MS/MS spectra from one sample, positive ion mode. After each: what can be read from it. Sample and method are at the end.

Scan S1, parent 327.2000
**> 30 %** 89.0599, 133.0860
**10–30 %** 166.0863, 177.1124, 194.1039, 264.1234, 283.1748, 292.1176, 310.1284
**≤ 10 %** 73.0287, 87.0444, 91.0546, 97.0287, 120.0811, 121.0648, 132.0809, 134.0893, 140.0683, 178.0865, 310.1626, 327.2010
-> Likely heptaethylene glycol, OCCOCCOCCOCCOCCOCCOCCO (C14H30O8, [M+H]+). Likely class: Organooxygen compounds. Confidence 0.87. It comes off at 0.6 min.
Ranked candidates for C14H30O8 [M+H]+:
  heptaethylene glycol, OCCOCCOCCOCCOCCOCCOCCO 0.87
  none of these 0.13
Fragment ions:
  73.0287 C3H5O2+
  87.0444 C4H7O2+
  89.0599 C4H9O2+ (piece *CCOCCO)
  133.0860 C6H13O3+ (piece *CCOCCOCCO)
  177.1124 C8H17O4+ (piece *CCOCCOCCOCCO)
  283.1748 C12H27O7+ (loss of C2H4O)
  327.2010 precursor

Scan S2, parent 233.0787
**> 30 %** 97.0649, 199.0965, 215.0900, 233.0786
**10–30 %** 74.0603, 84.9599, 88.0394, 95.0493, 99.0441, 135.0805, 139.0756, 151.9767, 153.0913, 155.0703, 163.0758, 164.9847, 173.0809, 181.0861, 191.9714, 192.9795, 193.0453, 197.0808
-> Fragments with one fitting formula: 97.0649 C6H9O+, 95.0493 C6H7O+, 88.0394 C3H6NO2+, 74.0603 C3H8NO+. It comes off at 0.6 min.

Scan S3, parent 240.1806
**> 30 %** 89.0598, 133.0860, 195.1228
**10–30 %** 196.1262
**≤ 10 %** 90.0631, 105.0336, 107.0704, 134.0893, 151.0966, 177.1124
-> Likely 3,6,9,12-Tetraoxatetradecan-1-ol, CCOCCOCCOCCOCCO (C10H22O5, [M+NH4]+). Confidence 0.73. It comes off at 0.6 min.
Ranked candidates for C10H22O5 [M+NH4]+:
  3,6,9,12-Tetraoxatetradecan-1-ol, CCOCCOCCOCCOCCO 0.73
  none of these 0.27
Fragment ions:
  89.0598 C4H9O2+
  107.0704 C4H11O3+ (piece *OCCOCCO)
  151.0966 C6H15O4+ (piece *OCCOCCOCCO)
  177.1124 C8H17O4+ (loss of C2H9NO)
  195.1228 C8H19O5+ (loss of C2H7N)

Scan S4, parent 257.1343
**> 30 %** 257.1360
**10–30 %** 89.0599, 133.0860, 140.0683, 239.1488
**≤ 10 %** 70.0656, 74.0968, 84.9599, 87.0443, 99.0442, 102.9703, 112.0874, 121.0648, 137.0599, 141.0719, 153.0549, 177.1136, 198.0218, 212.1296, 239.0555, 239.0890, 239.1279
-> Fragments with one fitting formula: 89.0599 C4H9O2+, 87.0443 C4H7O2+. It comes off at 0.6 min.

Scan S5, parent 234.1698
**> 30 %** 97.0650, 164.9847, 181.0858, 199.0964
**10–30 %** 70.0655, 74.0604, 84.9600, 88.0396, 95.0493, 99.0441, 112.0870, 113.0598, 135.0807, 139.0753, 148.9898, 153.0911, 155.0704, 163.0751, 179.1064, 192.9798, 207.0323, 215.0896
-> Ion formula probably C11H24NO4+. It comes off at 0.6 min.

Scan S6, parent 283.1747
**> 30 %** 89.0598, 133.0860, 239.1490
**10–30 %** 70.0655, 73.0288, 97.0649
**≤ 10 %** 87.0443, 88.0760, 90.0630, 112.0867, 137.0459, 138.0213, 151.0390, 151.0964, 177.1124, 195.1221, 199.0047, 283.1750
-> Fragments with one fitting formula: 97.0649 C6H9O+, 89.0598 C4H9O2+, 87.0443 C4H7O2+, 73.0288 C3H5O2+, 70.0655 C4H8N+. It comes off at 0.6 min.

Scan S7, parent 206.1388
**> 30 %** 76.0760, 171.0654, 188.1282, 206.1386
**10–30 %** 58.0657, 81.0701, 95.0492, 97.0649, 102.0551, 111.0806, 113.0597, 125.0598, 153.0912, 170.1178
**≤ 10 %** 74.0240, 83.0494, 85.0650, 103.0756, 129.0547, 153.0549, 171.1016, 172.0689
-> [M+H]+ of C9H19NO4; probably Dexpanthenol, CC(C)(CO)C(O)C(=O)NCCCO or a near isomer. Confidence 0.76. It comes off at 0.6 min.
Ranked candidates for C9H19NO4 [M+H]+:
  Dexpanthenol, CC(C)(CO)C(O)C(=O)NCCCO 0.49
  2,4-dihydroxy-N-(3-hydroxypropyl)-2,3-dimethylbutanamide, CC(CO)C(C)(O)C(=O)NCCCO 0.04
  CC(C)(CO)C(O)C(=O)OCCCN (in silico) 0.03
  none of these 0.44
Fragment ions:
  58.0657 C3H8N+
  74.0240 C2H4NO2+
  76.0760 C3H10NO+
  81.0701 C6H9+
  83.0494 C5H7O+
  85.0650 C5H9O+
  95.0492 C6H7O+
  97.0649 C6H9O+
  102.0551 C4H8NO2+
  103.0756 C5H11O2+
  111.0806 C7H11O+ (loss of C2H9NO3)
  113.0597 C6H9O2+ (loss of C3H11NO2)
  125.0598 C7H9O2+ (loss of C2H11NO2)
  129.0547 C6H9O3+ (loss of C3H11NO)
  153.0912 C9H13O2+ (loss of 2 H2O + NH3)
  170.1178 C9H16NO2+ (loss of 2 H2O)
  171.1016 C9H15O3+ (loss of H2O + NH3)
  188.1282 C9H18NO3+ (loss of H2O)
  206.1386 precursor

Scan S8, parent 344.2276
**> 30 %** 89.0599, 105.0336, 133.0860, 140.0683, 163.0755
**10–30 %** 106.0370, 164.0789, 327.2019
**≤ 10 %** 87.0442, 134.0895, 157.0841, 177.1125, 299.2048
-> Likely heptaethylene glycol, OCCOCCOCCOCCOCCOCCOCCO (C14H30O8, [M+NH4]+). Likely class: Organooxygen compounds. Confidence 0.88. It comes off at 0.6 min.
Ranked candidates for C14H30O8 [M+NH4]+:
  heptaethylene glycol, OCCOCCOCCOCCOCCOCCOCCO 0.88
  none of these 0.12
Fragment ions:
  89.0599 C4H9O2+ (piece *CCOCCO)
  105.0336 C7H5O+
  133.0860 C6H13O3+ (piece *CCOCCOCCO)
  163.0755 C10H11O2+
  177.1125 C8H17O4+ (piece *CCOCCOCCOCCO)
  327.2019 C14H31O8+ (loss of NH3)

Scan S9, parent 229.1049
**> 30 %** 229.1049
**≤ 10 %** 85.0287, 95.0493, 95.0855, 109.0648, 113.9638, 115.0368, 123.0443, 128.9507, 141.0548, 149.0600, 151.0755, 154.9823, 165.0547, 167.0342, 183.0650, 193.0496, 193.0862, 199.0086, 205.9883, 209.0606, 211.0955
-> Composition C9H18NaO5+; not identified further. This scan alone may not settle the call. It comes off at 0.6 min.

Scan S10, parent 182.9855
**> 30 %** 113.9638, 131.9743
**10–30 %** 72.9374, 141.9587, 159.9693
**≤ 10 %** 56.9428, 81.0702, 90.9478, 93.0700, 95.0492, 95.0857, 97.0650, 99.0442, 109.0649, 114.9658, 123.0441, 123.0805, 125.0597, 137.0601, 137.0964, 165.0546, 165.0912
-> Likely iron adduct ion: FeC5H7N2O2+. This scan alone may not settle the call. Confidence 0.92. It comes off at 0.6 min.

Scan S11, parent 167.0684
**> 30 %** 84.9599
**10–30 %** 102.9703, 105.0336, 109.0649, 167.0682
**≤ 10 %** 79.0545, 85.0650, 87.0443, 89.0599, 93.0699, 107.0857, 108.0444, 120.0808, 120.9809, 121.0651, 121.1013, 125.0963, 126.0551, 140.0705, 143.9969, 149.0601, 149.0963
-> Ion formula probably C7H12NaO3+. Another ion of the same compound would help confirm this. Much of the strong signal is not assigned to this ion. It comes off at 0.6 min.

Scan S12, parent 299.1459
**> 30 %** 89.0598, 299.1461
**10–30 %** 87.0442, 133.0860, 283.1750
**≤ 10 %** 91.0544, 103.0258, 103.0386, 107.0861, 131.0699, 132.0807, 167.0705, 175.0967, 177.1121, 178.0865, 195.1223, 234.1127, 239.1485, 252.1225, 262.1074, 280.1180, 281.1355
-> Ion formula probably C13H24NaO6+. This scan alone may not settle the call. Confidence 0.78. It comes off at 0.7 min.
Fragment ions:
  87.0442 C4H7O2+
  89.0598 C4H9O2+
  133.0860 C6H13O3+
  175.0967 C8H15O4+
  177.1121 C8H17O4+
  281.1355 C13H22NaO5+ (loss of H2O)
  299.1461 precursor

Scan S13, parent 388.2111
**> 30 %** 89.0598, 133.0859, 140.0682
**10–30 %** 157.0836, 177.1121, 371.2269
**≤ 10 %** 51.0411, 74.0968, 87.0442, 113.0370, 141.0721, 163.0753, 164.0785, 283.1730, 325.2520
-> Ion formula probably C22H30NO5+. Confidence 0.64. It comes off at 0.7 min.
Fragment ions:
  74.0968 C4H12N+
  87.0442 C4H7O2+
  163.0753 C10H11O2+

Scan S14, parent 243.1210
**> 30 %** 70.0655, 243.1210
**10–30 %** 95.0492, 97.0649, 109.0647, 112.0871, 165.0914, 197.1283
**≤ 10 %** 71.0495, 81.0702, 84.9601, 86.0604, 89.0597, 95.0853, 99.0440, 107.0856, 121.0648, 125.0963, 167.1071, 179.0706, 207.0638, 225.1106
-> Mass differences fit H2O to 225.1106. Fragments with one fitting formula: 125.0963 C8H13O+, 107.0856 C8H11+, 97.0649 C6H9O+, 95.0853 C7H11+, 89.0597 C4H9O2+, 86.0604 C4H8NO+, 81.0702 C6H9+, 71.0495 C4H7O+, 70.0655 C4H8N+. It comes off at 0.7 min.

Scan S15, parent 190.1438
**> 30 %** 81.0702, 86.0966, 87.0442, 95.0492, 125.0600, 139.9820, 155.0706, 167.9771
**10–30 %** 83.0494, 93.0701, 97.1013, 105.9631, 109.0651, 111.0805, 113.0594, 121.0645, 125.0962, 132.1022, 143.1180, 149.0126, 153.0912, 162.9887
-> Composition C9H20NO3+; not identified further. Much of the strong signal is not assigned to this ion. It comes off at 0.7 min.

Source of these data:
Species: Homo sapiens
MS platform: Q Exactive
Sample: time: day 5; material: feces; method: C18 reverse phase, positive ESI, Q Exactive; extract: ethanol-water (9:1)
MassIVE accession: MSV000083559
